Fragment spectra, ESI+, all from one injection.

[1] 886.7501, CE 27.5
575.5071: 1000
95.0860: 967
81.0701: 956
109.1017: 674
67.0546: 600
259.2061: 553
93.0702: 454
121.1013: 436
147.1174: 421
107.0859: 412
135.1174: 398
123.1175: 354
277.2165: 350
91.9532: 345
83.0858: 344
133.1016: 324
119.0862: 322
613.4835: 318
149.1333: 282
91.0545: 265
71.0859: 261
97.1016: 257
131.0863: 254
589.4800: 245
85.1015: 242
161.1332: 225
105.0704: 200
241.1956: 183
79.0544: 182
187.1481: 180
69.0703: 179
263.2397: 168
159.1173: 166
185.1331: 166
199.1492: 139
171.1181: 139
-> Likely formula C55H96O7 ([M+NH4]+, ion C55H100NO7+). RT 18.1 min.
Peaks: 67.0546: C5H7+ | 69.0703: C5H9+ | 71.0859: C5H11+ | 79.0544: C6H7+ | 81.0701: C6H9+ | 83.0858: C6H11+ | 85.1015: C6H13+ | 91.0545: C7H7+ | 93.0702: C7H9+ | 95.0860: C7H11+ | 97.1016: C7H13+ | 105.0704: C8H9+ | 107.0859: C8H11+ | 109.1017: C8H13+ | 119.0862: C9H11+ | 121.1013: C9H13+ | 123.1175: C9H15+ | 131.0863: C10H11+ | 133.1016: C10H13+ | 135.1174: C10H15+ | 147.1174: C11H15+ | 149.1333: C11H17+ | 159.1173: C12H15+ | 161.1332: C12H17+ | 171.1181: C13H15+ | 185.1331: C14H17+ | 187.1481: C14H19+ | 199.1492: C15H19+ | 241.1956: C18H25+ | 259.2061: C18H27O+ | 263.2397: C18H31O+ | 277.2165: C18H29O2+ | 575.5071: C37H67O4+ | 589.4800: C37H65O5+ | 613.4835: C39H65O5+

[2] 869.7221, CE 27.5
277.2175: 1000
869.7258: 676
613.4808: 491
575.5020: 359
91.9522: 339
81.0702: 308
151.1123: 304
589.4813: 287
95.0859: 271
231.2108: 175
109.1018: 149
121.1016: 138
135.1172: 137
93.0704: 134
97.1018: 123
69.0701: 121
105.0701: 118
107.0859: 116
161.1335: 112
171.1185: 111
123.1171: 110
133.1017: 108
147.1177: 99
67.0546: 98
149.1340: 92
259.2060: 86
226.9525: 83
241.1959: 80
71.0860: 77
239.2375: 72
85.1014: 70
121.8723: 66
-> Best ion formula, uncertain: C53H98NaO7+. RT 18.1 min.
Peaks: 67.0546: C5H7+ | 69.0701: C5H9+ | 71.0860: C5H11+ | 81.0702: C6H9+ | 85.1014: C6H13+ | 93.0704: C7H9+ | 95.0859: C7H11+ | 97.1018: C7H13+ | 105.0701: C8H9+ | 107.0859: C8H11+ | 109.1018: C8H13+ | 121.1016: C9H13+ | 123.1171: C9H15+ | 133.1017: C10H13+ | 135.1172: C10H15+ | 147.1177: C11H15+ | 149.1340: C11H17+ | 151.1123: C10H15O+ | 161.1335: C12H17+ | 171.1185: C13H15+ | 239.2375: C16H31O+ | 241.1959: C18H25+ | 277.2175: C18H29O2+ | 613.4808: C37H66NaO5+ | 869.7258: precursor

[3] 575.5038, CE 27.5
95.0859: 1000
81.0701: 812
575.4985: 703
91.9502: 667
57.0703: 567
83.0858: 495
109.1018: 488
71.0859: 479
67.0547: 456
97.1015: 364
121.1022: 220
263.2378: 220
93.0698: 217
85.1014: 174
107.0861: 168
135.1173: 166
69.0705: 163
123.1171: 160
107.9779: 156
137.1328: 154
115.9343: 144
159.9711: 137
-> Low-mass fragments fit 137.1328 C10H17+, 135.1173 C10H15+, 123.1171 C9H15+, 121.1022 C9H13+, 109.1018 C8H13+, 107.0861 C8H11+, 97.1015 C7H13+, 95.0859 C7H11+, 93.0698 C7H9+, 85.1014 C6H13+, 83.0858 C6H11+, 81.0701 C6H9+, 71.0859 C5H11+, 69.0705 C5H9+, 67.0547 C5H7+, 57.0703 C4H9+. No confident formula. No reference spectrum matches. RT 18.2 min.

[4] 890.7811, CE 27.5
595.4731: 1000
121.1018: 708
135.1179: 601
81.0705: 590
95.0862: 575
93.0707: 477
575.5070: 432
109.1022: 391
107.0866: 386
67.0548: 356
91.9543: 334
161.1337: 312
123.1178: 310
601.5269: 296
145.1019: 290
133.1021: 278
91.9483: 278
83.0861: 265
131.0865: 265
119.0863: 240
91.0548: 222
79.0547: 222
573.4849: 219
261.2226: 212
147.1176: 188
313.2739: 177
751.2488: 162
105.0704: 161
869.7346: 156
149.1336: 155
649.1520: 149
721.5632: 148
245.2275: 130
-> Best ion formula, uncertain: C55H104NO7+. Another ion of the same compound would help confirm this. The spectrum may be mixed. RT 18.2 min.
Peaks: 67.0548: C5H7+ | 79.0547: C6H7+ | 81.0705: C6H9+ | 83.0861: C6H11+ | 91.0548: C7H7+ | 93.0707: C7H9+ | 95.0862: C7H11+ | 105.0704: C8H9+ | 107.0866: C8H11+ | 109.1022: C8H13+ | 119.0863: C9H11+ | 121.1018: C9H13+ | 123.1178: C9H15+ | 131.0865: C10H11+ | 133.1021: C10H13+ | 135.1179: C10H15+ | 145.1019: C11H13+ | 147.1176: C11H15+ | 149.1336: C11H17+ | 161.1337: C12H17+ | 245.2275: C18H29+ | 261.2226: C18H29O+ | 313.2739: C19H37O3+ | 573.4849: C37H65O4+ | 575.5070: C37H67O4+

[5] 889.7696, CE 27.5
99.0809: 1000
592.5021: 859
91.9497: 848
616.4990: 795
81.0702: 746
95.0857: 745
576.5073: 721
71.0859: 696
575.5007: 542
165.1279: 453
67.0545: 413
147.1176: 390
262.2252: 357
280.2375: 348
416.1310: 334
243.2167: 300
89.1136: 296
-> Best ion formula, uncertain: C55H102NO7+. What was isolated is the M+1 isotope of that ion. RT 18.2 min.

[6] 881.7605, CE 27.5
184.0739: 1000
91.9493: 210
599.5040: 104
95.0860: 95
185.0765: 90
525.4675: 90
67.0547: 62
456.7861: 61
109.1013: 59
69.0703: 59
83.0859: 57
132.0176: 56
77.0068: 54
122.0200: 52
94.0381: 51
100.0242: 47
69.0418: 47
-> Low-mass fragments fit 109.1013 C8H13+, 95.0860 C7H11+, 83.0859 C6H11+, 69.0703 C5H9+, 67.0547 C5H7+. No confident formula. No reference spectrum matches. RT 18.2 min.

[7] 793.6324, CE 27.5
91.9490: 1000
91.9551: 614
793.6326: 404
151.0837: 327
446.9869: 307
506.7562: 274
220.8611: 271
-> Composition C49H86NaO6+; not identified further. A better scan would help confirm this. Much of the strong signal is not assigned to this ion. RT 18.2 min.

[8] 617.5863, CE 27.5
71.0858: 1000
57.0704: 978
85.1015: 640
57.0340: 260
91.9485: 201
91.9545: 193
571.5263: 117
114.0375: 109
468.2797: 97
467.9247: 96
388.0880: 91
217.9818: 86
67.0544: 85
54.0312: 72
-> Formula candidates: C41H77O3+ (score 0.69, explains 54%). The first would be C41H76O3 as [M+H]+. If C41H77O3+: fragments: 85.1015 C6H13+, 71.0858 C5H11+, 67.0544 C5H7+, 57.0704 C4H9+, 57.0340 C3H5O+. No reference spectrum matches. RT 18.1 min.

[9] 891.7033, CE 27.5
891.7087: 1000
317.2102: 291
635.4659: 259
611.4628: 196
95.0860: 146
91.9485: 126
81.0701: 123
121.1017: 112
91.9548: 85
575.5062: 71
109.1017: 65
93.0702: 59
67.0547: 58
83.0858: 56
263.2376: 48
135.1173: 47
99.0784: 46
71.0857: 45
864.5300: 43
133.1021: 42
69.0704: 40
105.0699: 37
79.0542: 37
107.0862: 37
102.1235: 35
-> Best ion formula, uncertain: C55H96NaO7+. RT 18.2 min.
Peaks: 67.0547: C5H7+ | 69.0704: C5H9+ | 71.0857: C5H11+ | 79.0542: C6H7+ | 81.0701: C6H9+ | 83.0858: C6H11+ | 93.0702: C7H9+ | 95.0860: C7H11+ | 105.0699: C8H9+ | 107.0862: C8H11+ | 109.1017: C8H13+ | 121.1017: C9H13+ | 133.1021: C10H13+ | 135.1173: C10H15+ | 611.4628: C37H64NaO5+ | 635.4659: C39H64NaO5+ | 891.7087: precursor

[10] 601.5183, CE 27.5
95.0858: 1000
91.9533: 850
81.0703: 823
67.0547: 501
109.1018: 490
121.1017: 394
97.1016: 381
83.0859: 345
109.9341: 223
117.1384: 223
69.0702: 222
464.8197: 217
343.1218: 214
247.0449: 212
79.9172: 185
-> Low-mass fragments fit 121.1017 C9H13+, 117.1384 C6H17N2+, 109.1018 C8H13+, 97.1016 C7H13+, 95.0858 C7H11+, 83.0859 C6H11+, 81.0703 C6H9+, 69.0702 C5H9+, 67.0547 C5H7+. No confident formula. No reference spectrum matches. RT 18.1 min.

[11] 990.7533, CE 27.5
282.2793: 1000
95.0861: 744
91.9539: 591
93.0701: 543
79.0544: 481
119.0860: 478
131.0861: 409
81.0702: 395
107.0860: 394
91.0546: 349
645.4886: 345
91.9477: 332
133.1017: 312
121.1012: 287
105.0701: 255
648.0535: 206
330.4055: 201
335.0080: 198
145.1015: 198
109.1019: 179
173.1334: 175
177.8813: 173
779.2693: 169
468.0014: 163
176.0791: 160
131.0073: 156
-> Best ion formula, uncertain: C65H100NO6+. RT 18.2 min.
Peaks: 79.0544: C6H7+ | 81.0702: C6H9+ | 91.0546: C7H7+ | 93.0701: C7H9+ | 95.0861: C7H11+ | 105.0701: C8H9+ | 107.0860: C8H11+ | 109.1019: C8H13+ | 119.0860: C9H11+ | 121.1012: C9H13+ | 131.0861: C10H11+ | 133.1017: C10H13+ | 145.1015: C11H13+ | 173.1334: C13H17+ | 282.2793: C18H36NO+ | 645.4886: C43H65O4+

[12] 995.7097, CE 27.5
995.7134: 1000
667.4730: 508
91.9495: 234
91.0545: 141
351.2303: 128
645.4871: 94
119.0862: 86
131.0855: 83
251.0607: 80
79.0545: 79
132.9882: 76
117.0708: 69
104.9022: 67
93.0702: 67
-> Best ion formula, uncertain: C65H96NaO6+. RT 18.2 min.
Peaks: 79.0545: C6H7+ | 91.0545: C7H7+ | 93.0702: C7H9+ | 117.0708: C9H9+ | 119.0862: C9H11+ | 131.0855: C10H11+ | 995.7134: precursor

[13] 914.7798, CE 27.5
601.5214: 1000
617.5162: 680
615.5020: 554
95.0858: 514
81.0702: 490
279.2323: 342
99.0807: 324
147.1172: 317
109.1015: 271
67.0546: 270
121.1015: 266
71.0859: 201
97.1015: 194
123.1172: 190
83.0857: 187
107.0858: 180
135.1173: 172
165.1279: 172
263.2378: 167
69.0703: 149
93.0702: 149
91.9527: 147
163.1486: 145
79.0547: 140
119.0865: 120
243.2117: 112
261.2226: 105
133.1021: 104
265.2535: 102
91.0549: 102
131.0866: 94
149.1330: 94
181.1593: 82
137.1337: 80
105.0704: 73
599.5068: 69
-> Best ion formula, uncertain: C57H104NO7+. RT 18.3 min.
Peaks: 67.0546: C5H7+ | 69.0703: C5H9+ | 71.0859: C5H11+ | 79.0547: C6H7+ | 81.0702: C6H9+ | 83.0857: C6H11+ | 91.0549: C7H7+ | 93.0702: C7H9+ | 95.0858: C7H11+ | 97.1015: C7H13+ | 99.0807: C6H11O+ | 105.0704: C8H9+ | 107.0858: C8H11+ | 109.1015: C8H13+ | 119.0865: C9H11+ | 121.1015: C9H13+ | 123.1172: C9H15+ | 131.0866: C10H11+ | 133.1021: C10H13+ | 135.1173: C10H15+ | 137.1337: C10H17+ | 147.1172: C11H15+ | 149.1330: C11H17+ | 163.1486: C12H19+ | 165.1279: C11H17O+ | 181.1593: C12H21O+ | 243.2117: C18H27+ | 261.2226: C18H29O+ | 263.2378: C18H31O+ | 265.2535: C18H33O+ | 279.2323: C18H31O2+ | 599.5068: C39H67O4+ | 601.5214: C39H69O4+ | 615.5020: C39H67O5+ | 617.5162: C39H69O5+

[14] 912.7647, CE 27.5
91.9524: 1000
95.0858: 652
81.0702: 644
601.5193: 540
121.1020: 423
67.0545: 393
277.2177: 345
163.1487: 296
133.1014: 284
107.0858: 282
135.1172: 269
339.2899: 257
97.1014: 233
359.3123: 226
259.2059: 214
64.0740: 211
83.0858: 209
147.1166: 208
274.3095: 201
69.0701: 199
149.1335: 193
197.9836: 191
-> Best ion formula, uncertain: C55H103NNaO7+. Another ion of the same compound would help confirm this. RT 18.3 min.
Peaks: 67.0545: C5H7+ | 69.0701: C5H9+ | 81.0702: C6H9+ | 83.0858: C6H11+ | 95.0858: C7H11+ | 97.1014: C7H13+ | 107.0858: C8H11+ | 121.1020: C9H13+ | 133.1014: C10H13+ | 135.1172: C10H15+ | 147.1166: C11H15+ | 149.1335: C11H17+ | 163.1487: C12H19+ | 277.2177: C18H29O2+

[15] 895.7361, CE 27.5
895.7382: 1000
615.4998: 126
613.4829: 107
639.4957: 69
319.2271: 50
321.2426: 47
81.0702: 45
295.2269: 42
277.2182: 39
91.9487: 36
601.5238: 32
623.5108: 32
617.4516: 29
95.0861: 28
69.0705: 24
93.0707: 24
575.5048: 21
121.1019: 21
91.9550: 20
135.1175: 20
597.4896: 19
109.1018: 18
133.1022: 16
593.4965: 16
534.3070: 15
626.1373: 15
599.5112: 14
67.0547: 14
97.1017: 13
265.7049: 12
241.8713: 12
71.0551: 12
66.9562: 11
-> Best ion formula, uncertain: C55H100NaO7+. RT 18.2 min.
Peaks: 67.0547: C5H7+ | 69.0705: C5H9+ | 81.0702: C6H9+ | 93.0707: C7H9+ | 95.0861: C7H11+ | 97.1017: C7H13+ | 109.1018: C8H13+ | 121.1019: C9H13+ | 133.1022: C10H13+ | 135.1175: C10H15+ | 277.2182: C18H29O2+ | 593.4965: C38H66NaO3+ | 601.5238: C39H69O4+ | 639.4957: C39H68NaO5+ | 895.7382: precursor

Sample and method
Organism: Mus musculus
MS platform: Thermo Q Exactive Orbitrap
Material: blood plasma
Medium: control diet
Treatment: dimethyl fumarate
Sample: chromatography: Reversed phase; Thermo Acclaim C30 (150 x 2.1mm,3um); diet: ctrl; sample source: Plasma
Dataset: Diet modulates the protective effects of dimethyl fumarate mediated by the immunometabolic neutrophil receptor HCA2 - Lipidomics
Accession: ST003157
